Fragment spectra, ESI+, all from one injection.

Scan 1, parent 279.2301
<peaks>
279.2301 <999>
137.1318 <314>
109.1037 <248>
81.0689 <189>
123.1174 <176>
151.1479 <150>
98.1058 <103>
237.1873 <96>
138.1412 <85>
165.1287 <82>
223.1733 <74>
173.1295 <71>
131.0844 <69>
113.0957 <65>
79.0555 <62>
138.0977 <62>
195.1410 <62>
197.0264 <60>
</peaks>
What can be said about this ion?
Ion formula C18H31O2+; adduct and structure open. This scan alone may not settle the call. RT = 5.1 min

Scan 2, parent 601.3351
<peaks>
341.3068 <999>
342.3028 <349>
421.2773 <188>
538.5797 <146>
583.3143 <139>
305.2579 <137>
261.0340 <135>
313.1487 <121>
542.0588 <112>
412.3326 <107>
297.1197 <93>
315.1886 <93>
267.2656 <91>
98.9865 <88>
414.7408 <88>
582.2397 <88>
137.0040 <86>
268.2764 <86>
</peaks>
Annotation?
Ion formula probably C27H54O12P+. RT = 4.8 min

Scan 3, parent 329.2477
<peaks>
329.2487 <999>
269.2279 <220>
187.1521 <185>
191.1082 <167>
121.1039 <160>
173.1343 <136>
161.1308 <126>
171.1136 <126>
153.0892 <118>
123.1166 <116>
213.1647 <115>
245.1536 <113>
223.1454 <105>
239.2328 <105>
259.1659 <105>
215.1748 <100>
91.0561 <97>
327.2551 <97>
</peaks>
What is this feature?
Ion formula probably C22H33O2+. RT = 5.2 min

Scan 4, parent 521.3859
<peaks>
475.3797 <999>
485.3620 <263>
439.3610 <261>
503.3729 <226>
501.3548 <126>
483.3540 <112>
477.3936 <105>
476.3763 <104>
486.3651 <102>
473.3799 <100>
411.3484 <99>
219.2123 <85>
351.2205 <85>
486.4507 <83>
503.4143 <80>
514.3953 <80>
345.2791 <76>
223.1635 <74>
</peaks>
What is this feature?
Ion formula C31H53O6+; adduct and structure open. This scan alone may not settle the call. RT = 4.9 min.
Annotated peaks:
503.3729 C31H51O5+
485.3620 C31H49O4+
477.3936 C30H53O4+
475.3797 C30H51O4+
411.3484 C25H47O4+
345.2791 C23H37O2+

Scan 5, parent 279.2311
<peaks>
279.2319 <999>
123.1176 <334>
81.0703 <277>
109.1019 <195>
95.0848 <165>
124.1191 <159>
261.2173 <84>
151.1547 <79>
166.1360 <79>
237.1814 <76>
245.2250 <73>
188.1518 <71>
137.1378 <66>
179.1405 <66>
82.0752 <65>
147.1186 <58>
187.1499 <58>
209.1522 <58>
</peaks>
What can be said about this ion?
Ion formula C18H31O2+; adduct and structure open. RT = 5.0 min

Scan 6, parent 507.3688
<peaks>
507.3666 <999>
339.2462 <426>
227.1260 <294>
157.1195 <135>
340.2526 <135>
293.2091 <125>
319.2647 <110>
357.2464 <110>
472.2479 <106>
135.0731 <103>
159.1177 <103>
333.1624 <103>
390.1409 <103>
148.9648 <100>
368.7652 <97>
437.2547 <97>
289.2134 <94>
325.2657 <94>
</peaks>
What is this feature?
Ion formula probably C30H51O6+. This scan alone may not settle the call. RT = 5.0 min

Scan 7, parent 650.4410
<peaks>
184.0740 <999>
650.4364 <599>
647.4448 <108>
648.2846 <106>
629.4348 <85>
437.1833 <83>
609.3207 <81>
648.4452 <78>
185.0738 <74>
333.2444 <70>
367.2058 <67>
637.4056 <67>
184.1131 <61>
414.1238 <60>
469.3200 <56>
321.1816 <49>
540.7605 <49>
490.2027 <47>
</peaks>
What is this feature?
Tentatively the lipid PC 25:1;O (C33H64NO9P, [M+H]+). This scan alone may not settle the call. RT = 4.9 min.
Annotated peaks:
650.4364 precursor
321.1816 C15H30O5P+
184.0740 C5H15NO4P+

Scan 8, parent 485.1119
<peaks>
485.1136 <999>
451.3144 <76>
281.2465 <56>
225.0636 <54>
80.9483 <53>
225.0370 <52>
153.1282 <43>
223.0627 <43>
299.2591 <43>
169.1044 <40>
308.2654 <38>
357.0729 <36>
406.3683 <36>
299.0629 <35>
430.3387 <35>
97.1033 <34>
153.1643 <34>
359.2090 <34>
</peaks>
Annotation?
Ion formula probably C23H21F3N2NaO3S+. This ion alone may not settle the call. RT = 5.1 min

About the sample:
Species: Homo sapiens
Instrument: maXis
Study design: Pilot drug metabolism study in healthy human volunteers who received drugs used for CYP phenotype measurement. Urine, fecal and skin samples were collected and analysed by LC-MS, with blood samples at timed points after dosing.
Project: DrugMetabolism
Keywords: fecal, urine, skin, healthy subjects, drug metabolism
